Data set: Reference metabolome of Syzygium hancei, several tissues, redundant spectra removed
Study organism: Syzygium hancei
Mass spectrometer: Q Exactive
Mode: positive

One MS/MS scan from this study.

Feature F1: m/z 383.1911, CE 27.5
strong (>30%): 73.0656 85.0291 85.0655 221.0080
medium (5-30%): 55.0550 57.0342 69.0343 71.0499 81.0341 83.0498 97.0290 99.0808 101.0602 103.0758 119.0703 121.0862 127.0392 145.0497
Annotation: Best ion formula, uncertain: C16H31O10+.
Fragment ions: 145.0497 = C6H9O4+; 127.0392 = C6H7O3+; 121.0862 = C5H13O3+; 119.0703 = C5H11O3+; 103.0758 = C5H11O2+; 101.0602 = C5H9O2+; 99.0808 = C6H11O+; 97.0290 = C5H5O2+; 85.0655 = C5H9O+; 85.0291 = C4H5O2+; 83.0498 = C5H7O+; 81.0341 = C5H5O+; 73.0656 = C4H9O+; 71.0499 = C4H7O+; 69.0343 = C4H5O+; 57.0342 = C3H5O+; 55.0550 = C4H7+
